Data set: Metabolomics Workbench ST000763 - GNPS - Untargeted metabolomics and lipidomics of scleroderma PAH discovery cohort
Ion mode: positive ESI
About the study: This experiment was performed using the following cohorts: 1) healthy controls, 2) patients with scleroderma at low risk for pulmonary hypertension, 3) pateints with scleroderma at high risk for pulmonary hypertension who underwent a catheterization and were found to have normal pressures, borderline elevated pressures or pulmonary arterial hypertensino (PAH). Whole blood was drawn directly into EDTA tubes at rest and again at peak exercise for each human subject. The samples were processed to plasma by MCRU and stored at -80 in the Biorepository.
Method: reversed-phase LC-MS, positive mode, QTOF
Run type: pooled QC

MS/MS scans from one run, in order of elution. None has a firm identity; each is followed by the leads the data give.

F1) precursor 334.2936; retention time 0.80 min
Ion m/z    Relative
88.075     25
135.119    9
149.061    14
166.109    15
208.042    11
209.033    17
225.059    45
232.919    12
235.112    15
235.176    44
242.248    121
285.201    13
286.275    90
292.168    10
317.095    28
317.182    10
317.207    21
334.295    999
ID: By mass alone: 88.075 C4H10NO+.

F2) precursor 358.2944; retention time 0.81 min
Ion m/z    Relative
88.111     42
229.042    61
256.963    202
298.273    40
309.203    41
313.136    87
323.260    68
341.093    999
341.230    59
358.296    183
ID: Tentative composition C20H40NO4+. A better scan would help confirm this. Much of the strong signal is not assigned to this ion.

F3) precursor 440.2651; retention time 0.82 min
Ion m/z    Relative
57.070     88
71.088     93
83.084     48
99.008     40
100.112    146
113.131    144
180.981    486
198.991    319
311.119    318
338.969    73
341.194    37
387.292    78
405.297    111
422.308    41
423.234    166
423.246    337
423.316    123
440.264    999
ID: By mass alone: 100.112 C6H14N+, 99.008 C4H3O3+, 57.070 C4H9+.

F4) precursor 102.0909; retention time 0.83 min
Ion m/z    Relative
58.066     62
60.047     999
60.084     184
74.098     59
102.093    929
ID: Tentative composition C5H12NO+.

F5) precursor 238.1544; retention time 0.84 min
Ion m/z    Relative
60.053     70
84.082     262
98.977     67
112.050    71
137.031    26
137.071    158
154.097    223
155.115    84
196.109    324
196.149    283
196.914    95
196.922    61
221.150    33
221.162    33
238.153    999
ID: Losses from the precursor: C3H6 to 196.109. By mass alone: 154.097 C7H12N3O+.

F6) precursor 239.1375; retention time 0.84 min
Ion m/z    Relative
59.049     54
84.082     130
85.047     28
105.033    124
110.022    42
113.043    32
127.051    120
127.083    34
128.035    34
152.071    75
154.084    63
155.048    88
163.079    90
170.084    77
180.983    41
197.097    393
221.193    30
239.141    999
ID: By mass alone: 59.049 C3H7O+.

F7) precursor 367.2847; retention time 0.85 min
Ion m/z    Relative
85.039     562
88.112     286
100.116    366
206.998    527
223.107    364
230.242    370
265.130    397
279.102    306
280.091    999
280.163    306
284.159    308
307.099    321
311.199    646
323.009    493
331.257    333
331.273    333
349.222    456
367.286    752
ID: By mass alone: 88.112 C5H14N+, 85.039 C3H5N2O+.

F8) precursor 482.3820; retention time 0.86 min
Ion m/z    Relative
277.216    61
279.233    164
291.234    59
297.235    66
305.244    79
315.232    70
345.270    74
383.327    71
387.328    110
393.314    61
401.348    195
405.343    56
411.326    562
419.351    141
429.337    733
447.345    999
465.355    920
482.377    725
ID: Losses from the precursor: NH3 to 465.355, H2O + NH3 to 447.345. Tentative formulas, best first: C28H52NO5+, score 0.88. If right, neutral C28H48O5, [M+NH4]+. If C28H52NO5+: fragments: 465.355 C28H49O5+, 447.345 C28H47O4+, 429.337 C28H45O3+, 419.351 C27H47O3+, 411.326 C28H43O2+, 393.314 C28H41O+, 387.328 C26H43O2+, 279.233 C18H31O2+, 277.216 C18H29O2+.

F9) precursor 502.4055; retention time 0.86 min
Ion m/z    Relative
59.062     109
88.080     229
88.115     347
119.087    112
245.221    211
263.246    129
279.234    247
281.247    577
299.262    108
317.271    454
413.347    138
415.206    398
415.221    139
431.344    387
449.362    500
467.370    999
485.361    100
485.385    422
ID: Losses from the precursor: H2O + NH3 to 467.370. By mass alone: 119.087 C9H11+.

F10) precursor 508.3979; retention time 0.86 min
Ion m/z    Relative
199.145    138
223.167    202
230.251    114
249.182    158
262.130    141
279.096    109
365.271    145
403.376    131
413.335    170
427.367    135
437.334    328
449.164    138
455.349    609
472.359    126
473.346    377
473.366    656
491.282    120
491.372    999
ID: Tentative composition C30H54NO5+.

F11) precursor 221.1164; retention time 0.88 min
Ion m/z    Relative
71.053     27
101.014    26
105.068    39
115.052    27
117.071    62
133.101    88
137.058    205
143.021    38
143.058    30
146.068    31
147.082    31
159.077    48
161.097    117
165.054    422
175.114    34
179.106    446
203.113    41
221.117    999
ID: Ion formula C13H17O3+; adduct and structure open. A better scan would help confirm this.

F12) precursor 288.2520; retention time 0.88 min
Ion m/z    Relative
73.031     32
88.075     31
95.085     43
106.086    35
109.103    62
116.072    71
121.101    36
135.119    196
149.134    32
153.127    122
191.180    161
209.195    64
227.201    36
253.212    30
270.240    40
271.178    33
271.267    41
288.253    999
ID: Tentative composition C16H34NO3+. A better scan would help confirm this.

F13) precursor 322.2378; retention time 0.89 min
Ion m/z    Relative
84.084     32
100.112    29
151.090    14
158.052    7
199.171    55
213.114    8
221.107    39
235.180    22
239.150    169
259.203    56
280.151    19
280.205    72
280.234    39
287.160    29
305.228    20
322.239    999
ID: Tentative composition C19H32NO3+. A better scan would help confirm this.

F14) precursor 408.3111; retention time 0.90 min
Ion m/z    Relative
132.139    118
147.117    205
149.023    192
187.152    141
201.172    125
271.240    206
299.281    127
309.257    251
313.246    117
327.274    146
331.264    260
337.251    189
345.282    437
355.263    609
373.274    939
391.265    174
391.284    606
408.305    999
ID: Losses from the precursor: H2O + NH3 to 373.274. Tentative formulas, best first: C24H42NO4+, score 0.85. If C24H42NO4+: assigned ions: 391.284 C24H39O4+, 373.274 C24H37O3+, 355.263 C24H35O2+, 337.251 C24H33O+, 331.264 C22H35O2+, 309.257 C23H33+, 149.023 C8H5O3+, 147.117 C11H15+.

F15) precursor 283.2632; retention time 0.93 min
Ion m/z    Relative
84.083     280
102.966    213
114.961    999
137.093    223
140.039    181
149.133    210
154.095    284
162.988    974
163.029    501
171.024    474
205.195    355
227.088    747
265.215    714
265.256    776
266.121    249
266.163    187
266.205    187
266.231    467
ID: Tentative composition C18H35O2+.

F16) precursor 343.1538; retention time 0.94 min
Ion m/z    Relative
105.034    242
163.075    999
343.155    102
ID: [M+H]+ of C20H22O5; best candidate, uncertain: Di(propylene glycol) dibenzoate, CC(COCC(C)OC(=O)c1ccccc1)OC(=O)c1ccccc1. Likely class: Benzene and substituted derivatives.
Peak assignments: 343.155 C20H23O5+ precursor | 163.075 C10H11O2+ | 105.034 C7H5O+
Candidates for C20H22O5 [M+H]+, with the chance of each: Di(propylene glycol) dibenzoate, CC(COCC(C)OC(=O)c1ccccc1)OC(=O)c1ccccc1: 0.69 | 2-(2-benzoyloxypropoxy)propyl benzoate, CC(COC(=O)c1ccccc1)OCC(C)OC(=O)c1ccccc1: 0.09 | 3-(3-benzoyloxypropoxy)propyl benzoate, O=C(OCCCOCCCOC(=O)c1ccccc1)c1ccccc1: 0.08 | 2-(1-benzoyloxypropan-2-yloxy)propyl benzoate, CC(COC(=O)c1ccccc1)OC(C)COC(=O)c1ccccc1: 0.08 | other: 0.06

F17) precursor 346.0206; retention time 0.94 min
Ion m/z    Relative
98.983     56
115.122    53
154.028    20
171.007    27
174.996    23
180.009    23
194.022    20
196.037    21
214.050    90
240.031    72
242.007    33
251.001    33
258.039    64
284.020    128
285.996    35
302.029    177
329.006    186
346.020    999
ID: Likely metal adduct ion.

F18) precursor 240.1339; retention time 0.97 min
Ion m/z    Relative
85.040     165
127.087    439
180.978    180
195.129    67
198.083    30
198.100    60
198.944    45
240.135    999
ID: Tentative composition C11H18N3O3+.
Peak assignments: 240.135 C11H18N3O3+ precursor | 198.100 C9H14N2O3+• | 127.087 C6H11N2O+ | 85.040 C3H5N2O+

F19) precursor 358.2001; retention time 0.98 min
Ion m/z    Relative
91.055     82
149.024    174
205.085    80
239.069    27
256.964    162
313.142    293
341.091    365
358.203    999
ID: Tentative composition C21H28NO4+. The call may need more than this one scan.

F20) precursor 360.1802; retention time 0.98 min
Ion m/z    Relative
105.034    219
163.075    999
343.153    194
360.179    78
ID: Tentatively Di(propylene glycol) dibenzoate, CC(COCC(C)OC(=O)c1ccccc1)OC(=O)c1ccccc1 or a related isomer (C20H22O5, [M+NH4]+).
Peak assignments: 360.179 C20H26NO5+ precursor | 343.153 C20H23O5+ (NH3 lost) | 163.075 C10H11O2+ | 105.034 C7H5O+
Candidates for C20H22O5 [M+NH4]+, with the chance of each: Di(propylene glycol) dibenzoate, CC(COCC(C)OC(=O)c1ccccc1)OC(=O)c1ccccc1: 0.40 | 3-(3-benzoyloxypropoxy)propyl benzoate, O=C(OCCCOCCCOC(=O)c1ccccc1)c1ccccc1: 0.08 | 2-(2-benzoyloxypropoxy)propyl benzoate, CC(COC(=O)c1ccccc1)OCC(C)OC(=O)c1ccccc1: 0.04 | 2-(1-benzoyloxypropan-2-yloxy)propyl benzoate, CC(COC(=O)c1ccccc1)OC(C)COC(=O)c1ccccc1: 0.03 | other: 0.45

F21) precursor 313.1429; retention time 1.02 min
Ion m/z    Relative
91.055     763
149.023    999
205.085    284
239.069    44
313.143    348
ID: [M+H]+ of C19H20O4; probably Benzyl butyl phthalate, CCCCOC(=O)c1ccccc1C(=O)OCc1ccccc1 or a near isomer.
Peak assignments: 313.143 C19H21O4+ precursor | 205.085 C12H13O3+ | 149.023 C8H5O3+
Candidates for C19H20O4 [M+H]+, with the chance of each: Benzyl butyl phthalate, CCCCOC(=O)c1ccccc1C(=O)OCc1ccccc1: 0.45 | other: 0.55

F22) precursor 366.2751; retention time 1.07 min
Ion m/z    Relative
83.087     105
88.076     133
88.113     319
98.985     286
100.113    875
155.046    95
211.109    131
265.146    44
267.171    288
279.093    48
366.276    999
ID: Tentative composition C18H41NO4P+.
Peak assignments: 366.276 C18H41NO4P+ precursor | 267.171 C12H28O4P+ (C6H13N lost) | 211.109 C8H20O4P+ | 155.046 C4H12O4P+ | 100.113 C6H14N+ | 98.985 H4O4P+ | 88.076 C4H10NO+

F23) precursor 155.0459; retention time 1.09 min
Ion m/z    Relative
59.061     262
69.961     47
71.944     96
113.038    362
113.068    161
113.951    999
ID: Likely inorganic or metal-containing ion.

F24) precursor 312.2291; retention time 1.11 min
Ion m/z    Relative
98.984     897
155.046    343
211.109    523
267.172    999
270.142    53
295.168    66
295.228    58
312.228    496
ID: Tentative composition C14H35NO4P+.
Peak assignments: 312.228 C14H35NO4P+ precursor | 267.172 C12H28O4P+ (C2H7N lost) | 211.109 C8H20O4P+ | 155.046 C4H12O4P+ | 98.984 H4O4P+
Candidates for C14H31O4P [M+NH4]+, with the chance of each: dibutyl hexyl phosphate, CCCCCCOP(=O)(OCCCC)OCCCC: 0.11 | butyl ethyl octyl phosphate, CCCCCCCCOP(=O)(OCC)OCCCC: 0.04 | other: 0.85

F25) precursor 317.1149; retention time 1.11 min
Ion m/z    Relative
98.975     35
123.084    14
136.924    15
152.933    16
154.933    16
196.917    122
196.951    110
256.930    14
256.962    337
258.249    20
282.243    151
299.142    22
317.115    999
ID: Tentative composition C14H22O6P+. Possibly formed in the source.
